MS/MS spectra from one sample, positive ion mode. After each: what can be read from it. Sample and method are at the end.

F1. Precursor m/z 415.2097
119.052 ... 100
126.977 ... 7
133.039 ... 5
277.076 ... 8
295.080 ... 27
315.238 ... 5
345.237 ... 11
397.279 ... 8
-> Best ion formula, uncertain: C24H31O6+. A better scan would help confirm this. Much of the strong signal is not assigned to this ion. Retention time: 22.7 min.

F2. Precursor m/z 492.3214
419.236 ... 6
435.293 ... 7
436.242 ... 38
454.309 ... 15
474.357 ... 19
475.317 ... 100 C28H46NO3P+•
-> Best ion formula, uncertain: C28H47NO4P+. This ion alone may not settle the call. Confidence 0.86. Retention time: 22.6 min.

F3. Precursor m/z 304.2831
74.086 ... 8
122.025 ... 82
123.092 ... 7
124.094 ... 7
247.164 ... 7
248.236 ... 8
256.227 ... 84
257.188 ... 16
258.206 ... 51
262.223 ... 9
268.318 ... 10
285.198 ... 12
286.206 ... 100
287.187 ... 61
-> Composition C17H38NO3+; not identified further. A better scan would help confirm this. Much of the strong signal is not assigned to this ion. Retention time: 22.3 min.

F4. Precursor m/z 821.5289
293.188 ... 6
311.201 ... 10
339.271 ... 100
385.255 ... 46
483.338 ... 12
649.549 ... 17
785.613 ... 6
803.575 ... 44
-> Best ion formula, uncertain: C46H78O10P+. A better scan would help confirm this. Retention time: 23.6 min.

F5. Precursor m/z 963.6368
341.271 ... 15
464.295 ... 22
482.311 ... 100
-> Composition C46H97N2O14P2+; not identified further. A better scan would help confirm this. Confidence 0.96. Retention time: 22.0 min.

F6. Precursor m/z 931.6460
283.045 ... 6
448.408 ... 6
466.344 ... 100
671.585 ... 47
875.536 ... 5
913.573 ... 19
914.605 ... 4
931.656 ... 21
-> A weak lead: LPE O-18:1, C23H48NO6P, [2M+H]+. This ion alone may not settle the call. Confidence 0.54. Retention time: 23.7 min.

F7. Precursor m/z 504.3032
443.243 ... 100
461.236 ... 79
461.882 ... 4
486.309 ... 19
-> Best ion formula, uncertain: C23H48NNaO7P+. A better scan would help confirm this. Retention time: 21.9 min.

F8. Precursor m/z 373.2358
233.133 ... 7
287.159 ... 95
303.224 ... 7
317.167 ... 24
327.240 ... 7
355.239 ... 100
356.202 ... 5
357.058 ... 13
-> Best ion formula, uncertain: C23H33O4+. A better scan would help confirm this. Much of the strong signal is not assigned to this ion. Retention time: 21.9 min.

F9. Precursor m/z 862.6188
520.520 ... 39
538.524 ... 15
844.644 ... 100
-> Best ion formula, uncertain: C46H88NO13+. A better scan would help confirm this. Much of the strong signal is not assigned to this ion. Retention time: 23.5 min.

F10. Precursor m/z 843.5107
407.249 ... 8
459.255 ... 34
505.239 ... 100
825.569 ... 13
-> Best ion formula, uncertain: C46H77NaO10P+. A better scan would help confirm this. Retention time: 23.7 min.

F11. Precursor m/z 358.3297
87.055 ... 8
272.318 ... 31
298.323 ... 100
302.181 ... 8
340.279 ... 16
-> Best ion formula, uncertain: C21H44NO3+. A better scan would help confirm this. Confidence 0.79. Retention time: 23.2 min.

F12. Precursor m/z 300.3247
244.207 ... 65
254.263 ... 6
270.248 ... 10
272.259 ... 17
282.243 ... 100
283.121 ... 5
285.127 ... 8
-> Composition C19H42NO+; not identified further. A better scan would help confirm this. Much of the strong signal is not assigned to this ion. Retention time: 22.2 min.

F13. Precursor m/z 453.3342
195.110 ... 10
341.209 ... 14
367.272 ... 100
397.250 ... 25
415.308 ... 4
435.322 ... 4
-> Best ion formula, uncertain: C30H45O3+. Much of the strong signal is not assigned to this ion. Retention time: 23.0 min.

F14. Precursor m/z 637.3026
147.116 ... 10 C11H15+
184.073 ... 8
239.046 ... 7 C11H12O4P+
259.168 ... 7 C17H23O2+
271.205 ... 5 C19H27O+
295.108 ... 4 C15H20O4P+
315.227 ... 5
337.022 ... 24 C11H15O8P2+
393.084 ... 24 C15H23O8P2+
449.147 ... 48 C19H31O8P2+
469.115 ... 11 C21H27O8P2+
525.178 ... 37 C25H35O8P2+
581.240 ... 85 C29H43O8P2+ (loss of C4H8)
637.302 ... 100 C33H51O8P2+ precursor
-> Best ion formula, uncertain: C33H51O8P2+. Confidence 0.61. Retention time: 22.9 min.
Structure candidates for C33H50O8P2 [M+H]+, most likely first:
- CC(C)(C)c1ccc(OP2(=O)OCC3(CO2)COP(=O)(Oc2ccc(C(C)(C)C)cc2C(C)(C)C)OC3)c(C(C)(C)C)c1 (0.41)
- not listed (0.59)

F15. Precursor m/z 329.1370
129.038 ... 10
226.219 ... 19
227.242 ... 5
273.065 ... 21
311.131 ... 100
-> Best ion formula, uncertain: C19H21O5+. A better scan would help confirm this. Retention time: 22.6 min.

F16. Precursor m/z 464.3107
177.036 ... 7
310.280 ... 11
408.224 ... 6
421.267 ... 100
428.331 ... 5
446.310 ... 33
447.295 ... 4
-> Composition C23H47NO6P+; not identified further. A better scan would help confirm this. Retention time: 22.1 min.

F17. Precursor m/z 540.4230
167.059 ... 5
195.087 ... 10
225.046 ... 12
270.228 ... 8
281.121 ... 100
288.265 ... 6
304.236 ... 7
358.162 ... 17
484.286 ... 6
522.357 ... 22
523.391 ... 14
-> Best ion formula, uncertain: C31H58NO6+. A better scan would help confirm this. Retention time: 22.3 min.

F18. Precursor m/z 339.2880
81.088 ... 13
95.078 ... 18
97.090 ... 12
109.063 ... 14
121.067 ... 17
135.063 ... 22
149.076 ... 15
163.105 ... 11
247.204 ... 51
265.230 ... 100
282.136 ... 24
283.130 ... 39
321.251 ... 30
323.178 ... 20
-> Composition C21H39O3+; not identified further. A better scan would help confirm this. Much of the strong signal is not assigned to this ion. Retention time: 23.6 min.

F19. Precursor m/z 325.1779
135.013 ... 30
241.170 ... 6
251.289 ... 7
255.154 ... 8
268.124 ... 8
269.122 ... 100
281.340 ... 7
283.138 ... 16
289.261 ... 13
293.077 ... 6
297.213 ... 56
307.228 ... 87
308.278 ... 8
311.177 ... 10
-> Best ion formula, uncertain: C21H25O3+. A better scan would help confirm this. Much of the strong signal is not assigned to this ion. Retention time: 22.4 min.

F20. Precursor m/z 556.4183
115.075 ... 16 C6H11O2+
155.106 ... 4 C9H15O2+
169.085 ... 5 C9H13O3+
181.085 ... 7 C10H13O3+
183.101 ... 5 C10H15O3+
197.080 ... 11 C10H13O4+
213.111 ... 5 C11H17O4+
241.106 ... 14 C12H17O5+
256.262 ... 5 C16H34NO+
270.278 ... 8 C17H36NO+
297.168 ... 100 C16H25O5+
304.283 ... 6 C17H38NO3+
556.418 ... 48 C31H58NO7+ precursor
-> Best ion formula, uncertain: C31H58NO7+. Confidence 0.64. Retention time: 22.6 min.

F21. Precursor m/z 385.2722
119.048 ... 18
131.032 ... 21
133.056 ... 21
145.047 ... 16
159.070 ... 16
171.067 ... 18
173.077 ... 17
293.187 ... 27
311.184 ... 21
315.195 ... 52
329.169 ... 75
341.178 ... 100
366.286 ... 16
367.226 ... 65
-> Composition C25H37O3+; not identified further. A better scan would help confirm this. Much of the strong signal is not assigned to this ion. Retention time: 23.6 min.

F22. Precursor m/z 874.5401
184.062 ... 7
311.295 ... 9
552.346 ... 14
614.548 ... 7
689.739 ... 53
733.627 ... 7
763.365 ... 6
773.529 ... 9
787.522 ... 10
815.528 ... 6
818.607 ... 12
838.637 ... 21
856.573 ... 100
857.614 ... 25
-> Best ion formula, uncertain: C45H81NO13P+. This ion alone may not settle the call. Much of the strong signal is not assigned to this ion. Retention time: 23.2 min.

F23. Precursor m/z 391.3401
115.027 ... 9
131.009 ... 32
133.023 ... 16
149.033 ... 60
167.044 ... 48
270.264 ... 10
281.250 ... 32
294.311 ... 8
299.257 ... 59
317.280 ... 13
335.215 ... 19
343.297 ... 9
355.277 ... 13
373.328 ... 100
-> Composition C22H47O5+; not identified further. A better scan would help confirm this. Much of the strong signal is not assigned to this ion. Retention time: 23.6 min.

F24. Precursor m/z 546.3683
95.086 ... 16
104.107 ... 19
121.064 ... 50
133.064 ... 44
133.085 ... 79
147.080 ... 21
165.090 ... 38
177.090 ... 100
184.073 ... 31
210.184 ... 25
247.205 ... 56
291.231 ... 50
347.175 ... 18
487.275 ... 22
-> Fragments with one fitting formula: 133.085 C6H13O3+, 121.064 C8H9O+, 104.107 C5H14NO+, 95.086 C7H11+. Retention time: 22.6 min.

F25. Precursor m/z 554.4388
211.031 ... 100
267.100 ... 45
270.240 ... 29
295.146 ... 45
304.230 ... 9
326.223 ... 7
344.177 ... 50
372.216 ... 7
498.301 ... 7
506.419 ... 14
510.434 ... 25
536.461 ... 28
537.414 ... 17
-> Best ion formula, uncertain: C32H60NO6+. A better scan would help confirm this. Retention time: 23.9 min.

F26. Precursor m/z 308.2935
95.085 ... 20 C7H11+
97.101 ... 11 C7H13+
109.101 ... 18 C8H13+
114.091 ... 10 C6H12NO+
121.101 ... 9 C9H13+
123.116 ... 13 C9H15+
128.106 ... 8 C7H14NO+
135.116 ... 11 C10H15+
137.132 ... 9 C10H17+
161.132 ... 8 C12H17+
252.049 ... 23
273.256 ... 61 C20H33+ (loss of H2O + NH3)
291.267 ... 94 C20H35O+ (loss of NH3)
308.294 ... 100 C20H38NO+ precursor
-> A weak lead: FA 20:2 amide, C20H37NO, [M+H]+. Confidence 0.65. Retention time: 23.0 min.

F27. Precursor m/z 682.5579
264.241 ... 67
502.534 ... 100 C35H68N+
504.520 ... 12
520.517 ... 36
665.533 ... 5 C40H73O7+ (loss of NH3)
-> Probably HexCer 34:1;O2, C40H77NO8, as [M+H-H2O]+. A better scan would help confirm this. Confidence 0.78. Retention time: 23.9 min.

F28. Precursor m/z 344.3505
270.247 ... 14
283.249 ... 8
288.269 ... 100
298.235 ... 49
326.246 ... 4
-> Best ion formula, uncertain: C21H46NO2+. A better scan would help confirm this. Much of the strong signal is not assigned to this ion. Retention time: 23.9 min.

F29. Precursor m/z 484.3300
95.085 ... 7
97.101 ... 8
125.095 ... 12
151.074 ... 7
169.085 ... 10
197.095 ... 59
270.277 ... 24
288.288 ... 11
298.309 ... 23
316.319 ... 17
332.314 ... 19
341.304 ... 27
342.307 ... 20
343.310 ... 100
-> Fragments with one fitting formula: 125.095 C8H13O+, 97.101 C7H13+, 95.085 C7H11+. Retention time: 22.1 min.

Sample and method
Organism: Homo sapiens
Acquired on: LTQ Orbitrap Velos
Preparation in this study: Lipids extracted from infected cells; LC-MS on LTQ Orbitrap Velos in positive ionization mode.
Time: 72 h post-infection
Method: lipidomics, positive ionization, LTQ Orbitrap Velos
Dose: MOI 5
Treatment: icSARS-CoV infection
Material: cells
Strain: 2B4
Data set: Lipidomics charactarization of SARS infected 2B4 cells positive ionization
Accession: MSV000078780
